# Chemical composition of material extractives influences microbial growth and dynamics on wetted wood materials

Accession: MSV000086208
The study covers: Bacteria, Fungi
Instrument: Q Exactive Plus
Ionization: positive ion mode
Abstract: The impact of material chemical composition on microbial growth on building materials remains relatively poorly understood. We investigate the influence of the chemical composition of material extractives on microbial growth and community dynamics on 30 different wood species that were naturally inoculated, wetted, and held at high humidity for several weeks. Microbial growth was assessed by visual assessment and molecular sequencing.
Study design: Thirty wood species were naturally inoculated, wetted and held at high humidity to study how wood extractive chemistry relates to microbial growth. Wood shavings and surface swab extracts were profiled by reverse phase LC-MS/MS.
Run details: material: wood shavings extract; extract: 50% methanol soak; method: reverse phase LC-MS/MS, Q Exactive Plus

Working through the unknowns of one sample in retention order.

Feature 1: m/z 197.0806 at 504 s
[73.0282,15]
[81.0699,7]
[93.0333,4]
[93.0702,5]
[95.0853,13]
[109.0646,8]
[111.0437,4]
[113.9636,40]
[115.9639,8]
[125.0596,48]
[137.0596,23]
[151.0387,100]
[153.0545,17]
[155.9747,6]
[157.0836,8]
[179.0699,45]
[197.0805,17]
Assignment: [M+H]+ of C10H12O4; best candidate, uncertain: beta-Hydroxypropiovanillone, COc1cc(C(=O)CCO)ccc1O. (p = 0.64).
Possible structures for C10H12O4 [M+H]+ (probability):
beta-Hydroxypropiovanillone, COc1cc(C(=O)CCO)ccc1O 0.64
2,4'-dihydroxy-3'-methoxypropiophenone, COc1cc(C(=O)C(C)O)ccc1O 0.03
other 0.33
Fragment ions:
73.0282 = C3H5O2+
81.0699 = C6H9+
93.0333 = C6H5O+
93.0702 = C7H9+
95.0853 = C7H11+
109.0646 = C7H9O+ (C3H4O3 lost)
111.0437 = C6H7O2+ (C4H6O2 lost)
125.0596 = C7H9O2+ (C3H4O2 lost)
137.0596 = C8H9O2+ (C2H4O2 lost)
151.0387 = C8H7O3+ (C2H6O lost)
153.0545 = C8H9O3+ (C2H4O lost)
179.0699 = C10H11O3+ (H2O lost)
197.0805 = C10H13O4+ (precursor)

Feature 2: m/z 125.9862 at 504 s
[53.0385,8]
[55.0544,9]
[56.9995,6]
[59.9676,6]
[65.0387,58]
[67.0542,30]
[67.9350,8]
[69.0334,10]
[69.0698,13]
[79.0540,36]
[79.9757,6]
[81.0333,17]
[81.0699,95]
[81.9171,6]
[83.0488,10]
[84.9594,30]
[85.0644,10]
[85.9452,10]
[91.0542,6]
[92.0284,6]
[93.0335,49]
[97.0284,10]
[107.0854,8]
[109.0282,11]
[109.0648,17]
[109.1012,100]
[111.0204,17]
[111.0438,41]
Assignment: No confident formula. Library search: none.

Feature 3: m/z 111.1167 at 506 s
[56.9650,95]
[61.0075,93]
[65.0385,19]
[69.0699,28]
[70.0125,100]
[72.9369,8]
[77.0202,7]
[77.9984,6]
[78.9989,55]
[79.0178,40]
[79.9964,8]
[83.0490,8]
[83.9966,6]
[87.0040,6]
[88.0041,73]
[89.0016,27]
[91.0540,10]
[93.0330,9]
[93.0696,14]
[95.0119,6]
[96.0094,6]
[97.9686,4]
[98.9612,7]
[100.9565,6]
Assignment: Ion formula probably C8H15+. This spectrum alone may not be enough to confirm it. Some main peaks are unassigned, so the spectrum may be mixed.

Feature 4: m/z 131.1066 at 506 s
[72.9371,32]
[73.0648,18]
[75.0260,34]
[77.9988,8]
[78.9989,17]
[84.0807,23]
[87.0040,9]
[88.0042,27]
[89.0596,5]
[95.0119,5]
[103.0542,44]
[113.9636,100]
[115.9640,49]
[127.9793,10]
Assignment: Fragments with one fitting formula: 89.0596 C4H9O2+, 84.0807 C5H10N+. Often a marker: 84.0807 (lysine or pipecolate immonium); isomers are possible. No confident formula. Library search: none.

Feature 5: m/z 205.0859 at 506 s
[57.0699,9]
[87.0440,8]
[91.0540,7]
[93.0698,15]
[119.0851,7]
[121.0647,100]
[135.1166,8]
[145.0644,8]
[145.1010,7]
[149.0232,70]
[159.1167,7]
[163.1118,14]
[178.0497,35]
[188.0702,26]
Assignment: Ion formula probably C12H13O3+. (p = 0.81).
Fragment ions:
57.0699 = C4H9+
87.0440 = C4H7O2+
91.0540 = C7H7+
93.0698 = C7H9+
119.0851 = C9H11+ (C3H2O3 lost)
121.0647 = C8H9O+ (C4H4O2 lost)
145.0644 = C10H9O+ (C2H4O2 lost)
149.0232 = C8H5O3+ (C4H8 lost)

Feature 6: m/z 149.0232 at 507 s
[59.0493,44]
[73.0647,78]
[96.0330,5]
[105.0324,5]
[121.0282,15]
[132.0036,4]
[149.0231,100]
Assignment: Ion formula probably C8H5O3+. A better scan would help confirm this.

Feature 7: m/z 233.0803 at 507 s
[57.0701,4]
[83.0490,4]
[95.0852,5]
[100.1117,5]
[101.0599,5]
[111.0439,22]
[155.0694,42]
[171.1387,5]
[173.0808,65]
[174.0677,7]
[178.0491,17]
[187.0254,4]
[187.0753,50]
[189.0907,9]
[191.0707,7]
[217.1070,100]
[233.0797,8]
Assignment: The ion is C13H13O4+. A better scan would help confirm this.

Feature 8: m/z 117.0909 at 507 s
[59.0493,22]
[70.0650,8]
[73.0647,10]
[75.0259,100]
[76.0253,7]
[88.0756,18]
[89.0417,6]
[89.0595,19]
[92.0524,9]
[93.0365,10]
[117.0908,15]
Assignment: The ion is C6H13O2+. This ion alone may not settle the call. Some main peaks are unassigned, so the spectrum may be mixed.

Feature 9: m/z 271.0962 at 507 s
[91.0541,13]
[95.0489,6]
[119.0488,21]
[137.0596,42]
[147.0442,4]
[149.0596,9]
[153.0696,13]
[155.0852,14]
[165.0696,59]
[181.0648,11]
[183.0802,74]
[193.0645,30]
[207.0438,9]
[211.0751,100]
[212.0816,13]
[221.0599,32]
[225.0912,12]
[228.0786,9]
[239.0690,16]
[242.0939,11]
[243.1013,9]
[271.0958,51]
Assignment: [M+H]+ of C16H14O4; a weak lead is COc1cc(C=Cc2ccc(O)c(C=O)c2)ccc1O or something close to it. (p = 0.50).
Possible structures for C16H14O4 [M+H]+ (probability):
COc1cc(C=Cc2ccc(O)c(C=O)c2)ccc1O 0.12
COc1cc(C=Cc2ccc(O)cc2)cc(C=O)c1O (in silico) 0.05
other 0.83
Fragment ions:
91.0541 = C7H7+
95.0489 = C6H7O+
119.0488 = C8H7O+
137.0596 = C8H9O2+
147.0442 = C9H7O2+
149.0596 = C9H9O2+
153.0696 = C12H9+
155.0852 = C12H11+
165.0696 = C13H9+
181.0648 = C13H9O+ (C3H6O3 lost)
183.0802 = C13H11O+ (C3H4O3 lost)
193.0645 = C14H9O+ (C2H6O3 lost)
211.0751 = C14H11O2+ (C2H4O2 lost)
212.0816 = C14H12O2+•
221.0599 = C15H9O2+ (CH6O2 lost)
225.0912 = C15H13O2+ (CH2O2 lost)
239.0690 = C15H11O3+ (CH4O lost)
242.0939 = C15H14O3+•
243.1013 = C15H15O3+ (CO lost)
271.0958 = C16H15O4+ (precursor)

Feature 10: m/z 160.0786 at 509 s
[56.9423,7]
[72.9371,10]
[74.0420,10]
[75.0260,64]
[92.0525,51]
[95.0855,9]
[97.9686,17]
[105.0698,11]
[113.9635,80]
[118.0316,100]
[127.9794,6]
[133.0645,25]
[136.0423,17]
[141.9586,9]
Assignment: Neutral losses: C3H6 to 118.0316. Fragments with one fitting formula: 95.0855 C7H11+. No confident formula. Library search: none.

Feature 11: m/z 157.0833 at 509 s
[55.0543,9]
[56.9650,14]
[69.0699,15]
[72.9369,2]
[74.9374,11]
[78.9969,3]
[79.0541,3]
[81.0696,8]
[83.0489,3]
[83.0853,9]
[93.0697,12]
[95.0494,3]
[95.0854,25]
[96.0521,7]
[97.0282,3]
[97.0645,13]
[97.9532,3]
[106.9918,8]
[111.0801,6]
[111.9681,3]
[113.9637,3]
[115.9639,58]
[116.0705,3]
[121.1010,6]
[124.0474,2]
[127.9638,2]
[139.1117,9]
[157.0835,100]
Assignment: The ion is C6H14NaO3+. This ion alone may not settle the call.

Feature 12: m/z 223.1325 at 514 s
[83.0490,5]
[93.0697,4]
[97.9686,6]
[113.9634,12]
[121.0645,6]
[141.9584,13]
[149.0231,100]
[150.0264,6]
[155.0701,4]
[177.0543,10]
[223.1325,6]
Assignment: C13H19O3+; most likely C13H18O3 as [M+H]+. No structure assigned. Some main peaks are unassigned, so the spectrum may be mixed.

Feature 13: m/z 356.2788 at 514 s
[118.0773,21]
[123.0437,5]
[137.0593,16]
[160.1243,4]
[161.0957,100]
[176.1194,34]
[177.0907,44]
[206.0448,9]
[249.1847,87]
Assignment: [M+NH4]+ of C20H34O4; best candidate, uncertain: 1,4-bis(2-tert-butylperoxypropan-2-yl)benzene, CC(C)(C)OOC(C)(C)c1ccc(C(C)(C)OOC(C)(C)C)cc1. (p = 0.56).
Possible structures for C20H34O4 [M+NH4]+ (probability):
1,4-bis(2-tert-butylperoxypropan-2-yl)benzene, CC(C)(C)OOC(C)(C)c1ccc(C(C)(C)OOC(C)(C)C)cc1 0.56
other 0.44
Fragment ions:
118.0773 = C9H10+•
123.0437 = C7H7O2+
137.0593 = C8H9O2+
161.0957 = C11H13O+
176.1194 = C12H16O+•
177.0907 = C11H13O2+

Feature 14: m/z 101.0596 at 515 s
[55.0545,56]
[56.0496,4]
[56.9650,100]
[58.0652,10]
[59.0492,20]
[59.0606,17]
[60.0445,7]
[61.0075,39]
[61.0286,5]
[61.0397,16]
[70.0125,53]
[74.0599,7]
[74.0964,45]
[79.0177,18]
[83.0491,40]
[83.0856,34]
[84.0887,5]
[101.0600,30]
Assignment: C5H9O2+; most likely C5H8O2 as [M+H]+. No structure assigned. Some main peaks are unassigned, so the spectrum may be mixed.

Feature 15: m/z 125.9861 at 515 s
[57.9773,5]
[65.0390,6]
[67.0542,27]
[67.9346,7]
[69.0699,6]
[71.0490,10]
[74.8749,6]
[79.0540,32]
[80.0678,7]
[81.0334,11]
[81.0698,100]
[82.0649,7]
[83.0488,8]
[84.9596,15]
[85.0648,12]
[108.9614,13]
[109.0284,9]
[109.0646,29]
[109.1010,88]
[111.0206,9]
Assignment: No confident formula. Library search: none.

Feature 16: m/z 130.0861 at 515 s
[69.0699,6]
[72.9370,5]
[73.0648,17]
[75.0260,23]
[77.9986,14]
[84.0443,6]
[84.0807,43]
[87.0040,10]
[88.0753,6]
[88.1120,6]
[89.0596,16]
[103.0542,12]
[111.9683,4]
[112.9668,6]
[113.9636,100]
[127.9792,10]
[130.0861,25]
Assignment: C6H12NO2+; most likely C6H11NO2 as [M+H]+. No structure assigned.

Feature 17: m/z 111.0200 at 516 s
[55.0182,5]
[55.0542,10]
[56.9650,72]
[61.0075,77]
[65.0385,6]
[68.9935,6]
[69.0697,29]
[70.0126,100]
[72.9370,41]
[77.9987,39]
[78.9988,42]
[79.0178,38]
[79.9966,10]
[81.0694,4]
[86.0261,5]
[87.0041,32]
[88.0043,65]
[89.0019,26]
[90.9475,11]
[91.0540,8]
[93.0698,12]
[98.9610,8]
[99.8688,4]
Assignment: No confident formula. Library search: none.

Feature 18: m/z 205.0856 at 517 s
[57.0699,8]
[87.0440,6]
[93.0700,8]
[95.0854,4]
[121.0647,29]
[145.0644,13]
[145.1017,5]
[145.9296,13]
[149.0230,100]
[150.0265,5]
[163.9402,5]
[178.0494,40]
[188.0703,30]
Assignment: The ion is C12H13O3+. A better scan would help confirm this. (p = 0.96).
Possible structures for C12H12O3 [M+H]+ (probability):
3-(acetoxymethyl)-6-methylbenzofuran, CC(=O)OCc1coc2cc(C)ccc12 0.18
1-(1-benzofuran-3-yl)ethyl acetate, CC(=O)OC(C)c1coc2ccccc12 0.03
other 0.79
Fragment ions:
57.0699 = C4H9+
87.0440 = C4H7O2+
93.0700 = C7H9+
121.0647 = C8H9O+ (C4H4O2 lost)
145.0644 = C10H9O+ (C2H4O2 lost)
149.0230 = C8H5O3+ (C4H8 lost)

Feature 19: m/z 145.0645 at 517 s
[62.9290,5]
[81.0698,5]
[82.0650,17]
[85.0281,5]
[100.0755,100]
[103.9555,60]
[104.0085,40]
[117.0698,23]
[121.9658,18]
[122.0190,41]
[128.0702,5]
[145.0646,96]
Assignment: Ion formula probably C10H9O+. May be an in-source fragment. Some main peaks are unassigned, so the spectrum may be mixed.
